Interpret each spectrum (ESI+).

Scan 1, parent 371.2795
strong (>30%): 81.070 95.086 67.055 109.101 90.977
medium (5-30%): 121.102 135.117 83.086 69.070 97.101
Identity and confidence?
Ion C21H39O5+, likely [M+H]+ of C21H38O5; structure open. Class: Fatty Acyls. (p = 0.84).
Fragment ions: 67.055 C5H7+; 69.070 C5H9+; 81.070 C6H9+; 83.086 C6H11+; 95.086 C7H11+; 97.101 C7H13+; 109.101 C8H13+; 121.102 C9H13+; 135.117 C10H15+

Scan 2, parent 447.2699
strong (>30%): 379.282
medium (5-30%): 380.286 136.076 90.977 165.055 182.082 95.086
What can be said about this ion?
Low-mass fragments fit 136.076 C8H10NO+, 95.086 C7H11+. Often a marker: 136.076 (tyrosine immonium); isomers are possible. No confident formula. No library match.

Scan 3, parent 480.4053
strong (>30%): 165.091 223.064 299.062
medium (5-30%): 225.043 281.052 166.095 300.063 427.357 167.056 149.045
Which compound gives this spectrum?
Low-mass fragments fit 165.091 C10H13O2+, 149.045 C5H9O5+. No confident formula. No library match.

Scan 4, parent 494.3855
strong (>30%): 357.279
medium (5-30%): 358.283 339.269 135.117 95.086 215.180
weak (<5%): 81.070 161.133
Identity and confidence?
Ion C29H52NO5+, likely [M+NH4]+ of C29H48O5; structure open. Some main peaks are unassigned, so the spectrum may be mixed.

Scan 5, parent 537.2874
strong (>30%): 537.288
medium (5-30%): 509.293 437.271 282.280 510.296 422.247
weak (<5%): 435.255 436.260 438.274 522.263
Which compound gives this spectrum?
Ion formula probably C33H37N4O3+. (p = 0.56).
Fragment ions: 422.247 C28H30N4+•; 435.255 C29H31N4+; 437.271 C29H33N4+; 509.293 C32H37N4O2+ loss of CO; 522.263 C32H34N4O3+•; 537.288 C33H37N4O3+ precursor

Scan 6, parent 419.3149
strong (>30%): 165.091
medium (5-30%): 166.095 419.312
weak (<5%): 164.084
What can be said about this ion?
Ion C26H43O4+, likely [M+H]+ of C26H42O4; structure open. (p = 0.77).
Fragment ions: 165.091 C10H13O2+; 419.312 C26H43O4+ precursor
Chance of each structure for C26H42O4 [M+H]+: 11'-Carboxy-alpha-chromanol, Cc1c(C)c2c(c(C)c1O)CCC(C)(CCCC(C)CCCC(C)CCC(=O)O)O2, p=0.50; CCCCCCOCCCCCCC(=O)C1(C)CCc2c(C)c(O)c(C)c(C)c2O1, p=0.03; other, p=0.47

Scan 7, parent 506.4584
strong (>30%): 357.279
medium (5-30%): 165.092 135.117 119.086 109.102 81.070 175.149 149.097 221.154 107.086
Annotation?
Ion formula probably C32H60NO3+. This spectrum alone may not be enough to confirm it. Some main peaks are unassigned, so the spectrum may be mixed.

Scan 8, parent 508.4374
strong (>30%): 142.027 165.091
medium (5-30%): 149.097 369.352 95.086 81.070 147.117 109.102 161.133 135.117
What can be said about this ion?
Low-mass fragments fit 165.091 C10H13O2+, 161.133 C12H17+, 149.097 C10H13O+, 147.117 C11H15+, 135.117 C10H15+, 109.102 C8H13+, 95.086 C7H11+, 81.070 C6H9+. No confident formula. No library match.

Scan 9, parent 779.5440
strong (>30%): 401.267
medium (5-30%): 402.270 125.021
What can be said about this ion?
Ion formula probably C46H76NaO8+. Another ion of the same compound would help confirm this. (p = 0.69).
Fragment ions: 125.021 C4H6NaO3+; 401.267 C23H38NaO4+

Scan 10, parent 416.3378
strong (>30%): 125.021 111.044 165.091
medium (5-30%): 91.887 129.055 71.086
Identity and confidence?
Ion formula probably C23H46NO5+. Another ion of the same compound would help confirm this. (p = 0.84).
Fragment ions: 71.086 C5H11+; 111.044 C6H7O2+; 129.055 C6H9O3+; 165.091 C10H13O2+

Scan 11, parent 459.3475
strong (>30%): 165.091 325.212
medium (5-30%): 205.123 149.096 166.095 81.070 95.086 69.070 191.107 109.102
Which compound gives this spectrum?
Ion C29H47O4+, likely [M+H]+ of C29H46O4; structure open. Class: Prenol lipids. (p = 0.72).
Fragment ions: 69.070 C5H9+; 81.070 C6H9+; 95.086 C7H11+; 109.102 C8H13+; 149.096 C10H13O+; 165.091 C10H13O2+; 191.107 C12H15O2+; 205.123 C13H17O2+
Chance of each structure for C29H46O4 [M+H]+: CC(=CCCC(C)CCCC(C)CCCC1(C)CCc2c(C)c(O)c(C)c(C)c2O1)C(=O)O (in silico), p=0.14; Cc1c(C)c2c(c(C=O)c1O)CCC(C)(C(=O)CCC(C)CCCC(C)CCCC(C)C)O2, p=0.10; other, p=0.76

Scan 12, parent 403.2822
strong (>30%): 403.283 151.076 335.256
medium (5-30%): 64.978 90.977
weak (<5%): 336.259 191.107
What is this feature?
Ion C23H40NaO4+, likely [M+Na]+ of C23H40O4; structure open. Another ion of the same compound would help confirm this. (p = 0.77).
Fragment ions: 151.076 C9H11O2+; 191.107 C12H15O2+; 335.256 C19H36NaO3+ loss of C4H4O; 403.283 C23H40NaO4+ precursor

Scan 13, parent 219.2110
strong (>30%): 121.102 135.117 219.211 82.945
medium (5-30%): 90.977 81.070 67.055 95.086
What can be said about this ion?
Ion formula probably C16H27+. This spectrum alone may not be enough to confirm it. (p = 0.84).
Fragment ions: 67.055 C5H7+; 81.070 C6H9+; 95.086 C7H11+; 121.102 C9H13+ loss of C7H14; 135.117 C10H15+ loss of C6H12; 219.211 C16H27+ precursor

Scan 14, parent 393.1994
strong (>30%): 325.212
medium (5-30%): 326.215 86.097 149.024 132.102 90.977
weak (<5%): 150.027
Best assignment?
Low-mass fragments fit 132.102 C6H14NO2+, 86.097 C5H12N+. No confident formula. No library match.

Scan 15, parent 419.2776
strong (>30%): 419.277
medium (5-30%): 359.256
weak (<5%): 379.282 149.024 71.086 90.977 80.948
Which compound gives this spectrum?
Ion formula probably C23H40NaO5+. (p = 0.74).
Fragment ions: 71.086 C5H11+; 149.024 C8H5O3+; 359.256 C21H36NaO3+ loss of C2H4O2; 419.277 C23H40NaO5+ precursor

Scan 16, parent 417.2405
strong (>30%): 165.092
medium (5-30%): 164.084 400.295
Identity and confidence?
Ion C23H38KO4+, likely [M+K]+ of C23H38O4; structure open. Another ion of the same compound would help confirm this. (p = 0.89).
Fragment ions: 164.084 C10H12O2+•; 165.092 C10H13O2+

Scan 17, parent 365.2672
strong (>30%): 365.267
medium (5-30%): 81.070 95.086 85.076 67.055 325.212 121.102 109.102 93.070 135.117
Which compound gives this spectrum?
Ion C20H38NaO4+, likely [M+Na]+ of C20H38O4; structure open. Class: Fatty Acyls. (p = 0.90).
Fragment ions: 67.055 C5H7+; 81.070 C6H9+; 93.070 C7H9+; 95.086 C7H11+; 109.102 C8H13+; 121.102 C9H13+; 135.117 C10H15+; 365.267 C20H38NaO4+ precursor
Chance of each structure for C20H38O4 [M+Na]+: 12-acetyloxyoctadecanoic acid, CCCCCCC(CCCCCCCCCCC(=O)O)OC(C)=O, p=0.14; 9-acetyloxyoctadecanoic acid, CCCCCCCCCC(CCCCCCCC(=O)O)OC(C)=O, p=0.08; 8-acetyloxyoctadecanoic acid, CCCCCCCCCCC(CCCCCCC(=O)O)OC(C)=O, p=0.05; 10-acetyloxyoctadecanoic acid, CCCCCCCCC(CCCCCCCCC(=O)O)OC(C)=O, p=0.05; other, p=0.68

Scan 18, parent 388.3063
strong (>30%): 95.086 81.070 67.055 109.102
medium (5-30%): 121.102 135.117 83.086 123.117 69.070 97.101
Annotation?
[M+NH4]+ of C21H38O5; a weak lead is 1,4r-diacetoxy-2r-hydroxy-n-heptadeca-16-ene, C=CCCCCCCCCCCCC(CC(O)COC(C)=O)OC(C)=O or something close to it. Class: Fatty Acyls. (p = 0.51).
Fragment ions: 67.055 C5H7+; 69.070 C5H9+; 81.070 C6H9+; 83.086 C6H11+; 95.086 C7H11+; 97.101 C7H13+; 109.102 C8H13+; 121.102 C9H13+; 123.117 C9H15+; 135.117 C10H15+
Chance of each structure for C21H38O5 [M+NH4]+: 1,4r-diacetoxy-2r-hydroxy-n-heptadeca-16-ene, C=CCCCCCCCCCCCC(CC(O)COC(C)=O)OC(C)=O, p=0.23; 1,2r-diacetoxy-4r-hydroxy-n-heptadeca-16-ene, C=CCCCCCCCCCCCC(O)CC(COC(C)=O)OC(C)=O, p=0.10; [(2R,4R)-2-acetyloxy-1-hydroxyheptadec-16-en-4-yl] acetate, C=CCCCCCCCCCCCC(CC(CO)OC(C)=O)OC(C)=O, p=0.06; other, p=0.61

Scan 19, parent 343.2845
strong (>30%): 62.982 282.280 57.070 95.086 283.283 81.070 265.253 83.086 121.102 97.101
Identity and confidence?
Ion C20H39O4+, likely [M+H]+ of C20H38O4; structure open. Another ion of the same compound would help confirm this. (p = 0.84).
Fragment ions: 57.070 C4H9+; 81.070 C6H9+; 83.086 C6H11+; 95.086 C7H11+; 97.101 C7H13+; 121.102 C9H13+; 265.253 C18H33O+ loss of C2H6O3

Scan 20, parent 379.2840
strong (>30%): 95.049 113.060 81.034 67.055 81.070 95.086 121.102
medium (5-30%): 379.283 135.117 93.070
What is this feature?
Ion formula probably C23H39O4+. (p = 0.71).
Fragment ions: 67.055 C5H7+; 81.034 C5H5O+; 81.070 C6H9+; 93.070 C7H9+; 95.049 C6H7O+; 95.086 C7H11+; 113.060 C6H9O2+; 121.102 C9H13+; 135.117 C10H15+; 379.283 C23H39O4+ precursor
Chance of each structure for C23H38O4 [M+H]+: Persenone A, CCCCCC=CCC=CCCCCCC=CC(=O)CC(O)COC(C)=O, p=0.49; other, p=0.51

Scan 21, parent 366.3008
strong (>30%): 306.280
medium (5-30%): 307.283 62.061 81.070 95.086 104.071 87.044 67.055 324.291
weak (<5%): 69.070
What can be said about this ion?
Ion C22H40NO3+, likely [M+H]+ of C22H39NO3; structure open. Class: Fatty Acyls. (p = 0.83).
Fragment ions: 62.061 C2H8NO+; 67.055 C5H7+; 69.070 C5H9+; 81.070 C6H9+; 87.044 C4H7O2+; 95.086 C7H11+; 104.071 C4H10NO2+; 306.280 C20H36NO+ loss of C2H4O2; 324.291 C20H38NO2+ loss of C2H2O
Chance of each structure for C22H39NO3 [M+H]+: CCCCCC=CCC=CCCCCCCCC(=O)NCCOC(C)=O (in silico), p=0.22; other, p=0.78

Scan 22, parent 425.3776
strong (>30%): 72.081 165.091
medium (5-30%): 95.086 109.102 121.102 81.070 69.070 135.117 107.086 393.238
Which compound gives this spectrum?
Low-mass fragments fit 135.117 C10H15+, 121.102 C9H13+, 109.102 C8H13+, 107.086 C8H11+, 95.086 C7H11+, 81.070 C6H9+, 72.081 C4H10N+, 69.070 C5H9+. No confident formula. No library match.

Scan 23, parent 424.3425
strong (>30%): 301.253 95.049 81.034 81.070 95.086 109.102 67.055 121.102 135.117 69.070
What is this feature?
Ranked ion formulas (unconfirmed): C25H46NO4+, score 0.83. Assuming C25H46NO4+: fragments: 135.117 C10H15+, 121.102 C9H13+, 109.102 C8H13+, 95.086 C7H11+, 95.049 C6H7O+, 81.070 C6H9+, 81.034 C5H5O+, 69.070 C5H9+, 67.055 C5H7+. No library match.

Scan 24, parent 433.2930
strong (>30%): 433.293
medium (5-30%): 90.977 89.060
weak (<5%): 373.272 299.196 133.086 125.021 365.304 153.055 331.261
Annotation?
Mass differences fit C2H4O2 to 373.272. Low-mass fragments fit 153.055 C8H9O3+, 133.086 C6H13O3+, 89.060 C4H9O2+. Often a marker: 133.086 (polyethylene glycol unit), 89.060 (polyethylene glycol unit); isomers are possible. No confident formula. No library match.

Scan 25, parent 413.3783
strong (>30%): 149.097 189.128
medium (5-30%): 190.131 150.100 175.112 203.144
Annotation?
[M+H-H2O]+ of C29H50O2; a weak lead is alpha-Tocopherol, Cc1c(C)c2c(c(C)c1O)CCC(C)(CCCC(C)CCCC(C)CCCC(C)C)O2 or something close to it. Class: Prenol lipids. (p = 0.61).
Fragment ions: 149.097 C10H13O+; 175.112 C12H15O+; 189.128 C13H17O+; 203.144 C14H19O+
Chance of each structure: alpha-Tocopherol, Cc1c(C)c2c(c(C)c1O)CCC(C)(CCCC(C)CCCC(C)CCCC(C)C)O2 as [M+H-H2O]+, p=0.61; 2,5,7,8-tetramethyl-2-(4,8,12-trimethyltridecyl)chromene, Cc1cc(C)c2c(c1C)OC(C)(CCCC(C)CCCC(C)CCCC(C)C)C=C2 as [M+H]+ (in silico), p=0.04; 2-hexadecyl-2,5,7,8-tetramethyl-3,4-dihydrochromen-6-ol, CCCCCCCCCCCCCCCCC1(C)CCc2c(C)c(O)c(C)c(C)c2O1 as [M+H-H2O]+, p=0.03; Cc1cc(C)c2c(c1C)OC(C)(CCCC(C)CCCC(C)CCCC(C)C)C(O)C2 as [M+H-H2O]+, p=0.03; Cc1c(C)c2c(c(C)c1O)CC(C)(CCCC(C)CCCC(C)CCCC(C)C)OC2 as [M+H-H2O]+, p=0.03; other, p=0.26

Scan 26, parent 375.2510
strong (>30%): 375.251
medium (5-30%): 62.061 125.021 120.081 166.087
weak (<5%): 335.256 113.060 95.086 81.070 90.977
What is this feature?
Low-mass fragments fit 120.081 C8H10N+, 113.060 C6H9O2+, 95.086 C7H11+, 81.070 C6H9+, 62.061 C2H8NO+. Often a marker: 120.081 (phenylalanine immonium); isomers are possible. No confident formula. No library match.

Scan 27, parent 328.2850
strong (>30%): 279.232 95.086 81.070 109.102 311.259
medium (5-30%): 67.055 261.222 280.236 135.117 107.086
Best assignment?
Ion C19H38NO3+, likely [M+NH4]+ of C19H34O3; structure open. (p = 0.89).
Fragment ions: 67.055 C5H7+; 81.070 C6H9+; 95.086 C7H11+; 107.086 C8H11+; 109.102 C8H13+; 135.117 C10H15+; 261.222 C18H29O+ loss of CH9NO2; 279.232 C18H31O2+ loss of CH7NO; 311.259 C19H35O3+ loss of NH3

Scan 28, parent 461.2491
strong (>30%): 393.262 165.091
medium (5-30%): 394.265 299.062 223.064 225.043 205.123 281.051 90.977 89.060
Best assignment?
Low-mass fragments fit 89.060 C4H9O2+. No confident formula. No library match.

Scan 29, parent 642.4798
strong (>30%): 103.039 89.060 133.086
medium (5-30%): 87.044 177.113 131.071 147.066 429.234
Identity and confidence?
[M+NH4]+ of C32H64O11; a weak lead is CCCCCCCCCCCCCCOCCOCCOCCOCCOCCOCCOCCOCCOCC(=O)O or something close to it. (p = 0.52).
Fragment ions: 87.044 C4H7O2+; 89.060 C4H9O2+; 103.039 C4H7O3+; 131.071 C6H11O3+; 133.086 C6H13O3+; 147.066 C6H11O4+; 177.113 C8H17O4+; 429.234 C18H37O11+
Chance of each structure for C32H64O11 [M+NH4]+: CCCCCCCCCCCCCCOCCOCCOCCOCCOCCOCCOCCOCCOCC(=O)O, p=0.52; CCCCCCCCCCOCCOCCOCCOCCOCCOCCOCCOCCOCC(=O)OC(C)(C)C, p=0.06; other, p=0.42

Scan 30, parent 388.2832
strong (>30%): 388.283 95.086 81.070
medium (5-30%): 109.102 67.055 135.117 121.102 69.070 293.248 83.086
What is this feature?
Ion C22H39NNaO3+, likely [M+Na]+ of C22H39NO3; structure open. Class: Fatty Acyls. Another ion of the same compound would help confirm this. (p = 0.78).
Fragment ions: 67.055 C5H7+; 69.070 C5H9+; 81.070 C6H9+; 83.086 C6H11+; 95.086 C7H11+; 109.102 C8H13+; 121.102 C9H13+; 135.117 C10H15+; 293.248 C19H33O2+ loss of C3H6NNaO; 388.283 C22H39NNaO3+ precursor

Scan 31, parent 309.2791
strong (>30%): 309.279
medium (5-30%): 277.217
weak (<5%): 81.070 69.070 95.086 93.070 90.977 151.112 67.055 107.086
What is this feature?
Composition C20H37O2+; not identified further. (p = 0.98).
Fragment ions: 67.055 C5H7+; 69.070 C5H9+; 81.070 C6H9+; 93.070 C7H9+; 95.086 C7H11+; 107.086 C8H11+; 151.112 C10H15O+; 309.279 C20H37O2+ precursor

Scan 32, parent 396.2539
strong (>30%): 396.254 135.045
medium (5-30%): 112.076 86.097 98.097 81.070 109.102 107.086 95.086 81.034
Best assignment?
[M+H]+ of C25H33NO3; a weak lead is Piperchabamide c, O=C(C=CC=CCCCCCCC=Cc1ccc2c(c1)OCO2)N1CCCCC1 or something close to it. Class: Benzodioxoles. (p = 0.55).
Fragment ions: 81.034 C5H5O+; 81.070 C6H9+; 86.097 C5H12N+; 95.086 C7H11+; 98.097 C6H12N+; 107.086 C8H11+; 109.102 C8H13+; 112.076 C6H10NO+; 135.045 C8H7O2+; 396.254 C25H34NO3+ precursor
Chance of each structure for C25H33NO3 [M+H]+: Piperchabamide c, O=C(C=CC=CCCCCCCC=Cc1ccc2c(c1)OCO2)N1CCCCC1, p=0.55; CC1CCCN1C(=O)C=CC=CCCCCCCC=Cc1ccc2c(c1)OCO2 (in silico), p=0.03; other, p=0.42

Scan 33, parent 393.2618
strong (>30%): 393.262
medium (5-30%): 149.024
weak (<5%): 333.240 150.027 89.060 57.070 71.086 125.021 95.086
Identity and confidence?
Ion formula probably C21H38NaO5+. Another ion of the same compound would help confirm this.

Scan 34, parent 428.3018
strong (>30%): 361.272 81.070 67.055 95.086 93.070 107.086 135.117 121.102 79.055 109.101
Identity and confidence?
Ion C23H42NO6+, likely [M+NH4]+ of C23H38O6; structure open. Class: Fatty Acyls. (p = 0.99).
Fragment ions: 67.055 C5H7+; 79.055 C6H7+; 81.070 C6H9+; 93.070 C7H9+; 95.086 C7H11+; 107.086 C8H11+; 109.101 C8H13+; 121.102 C9H13+; 135.117 C10H15+
